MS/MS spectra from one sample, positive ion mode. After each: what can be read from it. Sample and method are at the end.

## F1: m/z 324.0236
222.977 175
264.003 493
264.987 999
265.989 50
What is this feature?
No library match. Ranked ion formulas (unconfirmed): C8H16KNO8P+, score 0.37. Mass differences fit C2H4O2 to 264.003. Observed at 80.2 min.

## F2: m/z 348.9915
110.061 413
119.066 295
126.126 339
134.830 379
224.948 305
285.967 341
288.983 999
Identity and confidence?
Reads as inorganic or metal-containing ion. Observed at 79.1 min.

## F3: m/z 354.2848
103.075 999 C5H11O2+
119.070 51 C5H11O3+
163.133 52 C8H19O3+
285.010 46
What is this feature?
Best ion formula, uncertain: C17H40NO6+. Class: Organooxygen compounds. Observed at 80.6 min.
Structure candidates for C17H36O6 [M+NH4]+, most likely first: CCCCOCCOCCOCOCCOCCOCCCC: 0.31; not listed: 0.69

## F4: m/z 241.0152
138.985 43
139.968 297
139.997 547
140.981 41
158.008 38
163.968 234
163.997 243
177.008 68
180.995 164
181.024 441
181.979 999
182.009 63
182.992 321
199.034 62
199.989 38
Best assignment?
Probably not a sample metabolite as such: calcium adduct ion, CaC4H13N2O5S+. Observed at 80.6 min.

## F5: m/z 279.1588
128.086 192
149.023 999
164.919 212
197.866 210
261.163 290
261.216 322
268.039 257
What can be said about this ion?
Ion C16H23O4+, likely [M+H]+ of C16H22O4; structure open. Observed at 79.5 min.

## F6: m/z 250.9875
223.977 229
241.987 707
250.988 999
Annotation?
Reads as inorganic or metal-containing ion. Observed at 80.5 min.

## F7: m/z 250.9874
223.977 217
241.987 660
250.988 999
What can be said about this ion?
Reads as inorganic or metal-containing ion. Observed at 79.5 min.

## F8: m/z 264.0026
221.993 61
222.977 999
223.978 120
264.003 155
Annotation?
Reads as inorganic or metal-containing ion. Observed at 79.5 min.

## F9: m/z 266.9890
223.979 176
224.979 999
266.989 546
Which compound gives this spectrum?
Reads as inorganic or metal-containing ion. Observed at 79.6 min.

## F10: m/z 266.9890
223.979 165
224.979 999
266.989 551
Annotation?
Reads as inorganic or metal-containing ion. Observed at 78.6 min.

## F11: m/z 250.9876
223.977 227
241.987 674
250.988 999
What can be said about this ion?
Reads as inorganic or metal-containing ion. Observed at 78.5 min.

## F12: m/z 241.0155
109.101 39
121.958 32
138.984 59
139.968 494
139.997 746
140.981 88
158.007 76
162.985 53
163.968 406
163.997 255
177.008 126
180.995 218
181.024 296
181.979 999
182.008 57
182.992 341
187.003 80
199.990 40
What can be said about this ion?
Probably not a sample metabolite as such: calcium adduct ion, CaC4H13N2O5S+. Observed at 78.3 min.

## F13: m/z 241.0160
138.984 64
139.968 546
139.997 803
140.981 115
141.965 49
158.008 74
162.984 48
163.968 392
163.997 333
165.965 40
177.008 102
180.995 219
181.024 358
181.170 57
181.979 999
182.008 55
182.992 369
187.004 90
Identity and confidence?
Probably not a sample metabolite as such: calcium adduct ion, CaC4H13N2O5S+. Observed at 79.6 min.

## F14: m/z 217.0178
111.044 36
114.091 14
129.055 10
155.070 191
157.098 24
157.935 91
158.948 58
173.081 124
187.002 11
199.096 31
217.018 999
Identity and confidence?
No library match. Formula: undetermined. By mass alone: 129.055 C6H9O3+, 111.044 C6H7O2+. Observed at 79.8 min.

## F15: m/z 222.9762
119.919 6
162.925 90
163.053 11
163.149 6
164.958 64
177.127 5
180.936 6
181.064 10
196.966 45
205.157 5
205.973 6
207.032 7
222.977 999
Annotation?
Reads as inorganic or metal-containing ion. Observed at 78.8 min.

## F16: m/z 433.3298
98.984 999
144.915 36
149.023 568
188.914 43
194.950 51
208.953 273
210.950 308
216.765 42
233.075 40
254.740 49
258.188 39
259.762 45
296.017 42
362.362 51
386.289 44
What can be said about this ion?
Best ion formula, uncertain: C27H45O4+. A better scan would help confirm this. Some main peaks are unassigned, so the spectrum may be mixed. Observed at 79.2 min.

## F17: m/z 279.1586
99.945 218
149.023 999 C8H5O3+
240.261 214
248.234 180
261.219 386
Which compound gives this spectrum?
Ion C16H23O4+, likely [M+H]+ of C16H22O4; structure open. Class: Benzene and substituted derivatives. Observed at 78.5 min.
Structure candidates for C16H22O4 [M+H]+, most likely first: Octyl hydrogen phthalate, CCCCCCCCOC(=O)c1ccccc1C(=O)O: 0.26; Dibutyl phthalate, CCCCOC(=O)c1ccccc1C(=O)OCCCC: 0.04; Diisobutyl phthalate, CC(C)COC(=O)c1ccccc1C(=O)OCC(C)C: 0.04; not listed: 0.66

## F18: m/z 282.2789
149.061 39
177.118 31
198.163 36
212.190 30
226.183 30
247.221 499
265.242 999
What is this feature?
Best ion formula, uncertain: C18H36NO+. A better scan would help confirm this. Observed at 79.9 min.

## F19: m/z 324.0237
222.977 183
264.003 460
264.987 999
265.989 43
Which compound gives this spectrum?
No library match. Ranked ion formulas (unconfirmed): C8H16KNO8P+, score 0.36. Mass differences fit C2H4O2 to 264.003. Observed at 79.2 min.

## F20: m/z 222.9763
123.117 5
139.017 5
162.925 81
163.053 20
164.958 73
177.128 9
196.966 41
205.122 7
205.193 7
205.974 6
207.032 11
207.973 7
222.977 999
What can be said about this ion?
Reads as inorganic or metal-containing ion. Observed at 80.0 min.

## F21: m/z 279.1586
95.085 389 C7H11+
97.875 220
109.101 283 C8H13+
149.023 999 C8H5O3+
150.084 212
157.109 226
191.106 271 C12H15O2+ (C4H8O2 lost)
220.099 263
261.173 321
What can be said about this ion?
Ion C16H23O4+, likely [M+H]+ of C16H22O4; structure open. Class: Benzene and substituted derivatives. Observed at 80.6 min.
Structure candidates for C16H22O4 [M+H]+, most likely first: Dibutyl phthalate, CCCCOC(=O)c1ccccc1C(=O)OCCCC: 0.30; Octyl hydrogen phthalate, CCCCCCCCOC(=O)c1ccccc1C(=O)O: 0.04; not listed: 0.66

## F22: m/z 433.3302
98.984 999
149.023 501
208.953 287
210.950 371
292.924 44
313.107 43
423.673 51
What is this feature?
Best ion formula, uncertain: C27H45O4+. A better scan would help confirm this. Some main peaks are unassigned, so the spectrum may be mixed. Observed at 80.3 min.

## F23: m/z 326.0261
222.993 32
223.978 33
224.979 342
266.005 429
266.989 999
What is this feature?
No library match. Ranked ion formulas (unconfirmed): C12H12N3O4S2+, score 0.43; C14H7F3NO5+, score 0.35. Mass differences fit C2H4O2 to 266.005. Observed at 79.6 min.

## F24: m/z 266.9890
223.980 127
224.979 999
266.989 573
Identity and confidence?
Reads as inorganic or metal-containing ion. Observed at 80.6 min.

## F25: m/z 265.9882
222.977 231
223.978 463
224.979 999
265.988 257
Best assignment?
Reads as inorganic or metal-containing ion. Observed at 79.7 min.

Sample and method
Organism: Homo sapiens
Mass spectrometer: LTQ Orbitrap Velos
Material: Calu-3 2B4 cells
Time: 7 hours
Method: lipidomics, positive mode
Treatment: icMERS-CoV infection
Title: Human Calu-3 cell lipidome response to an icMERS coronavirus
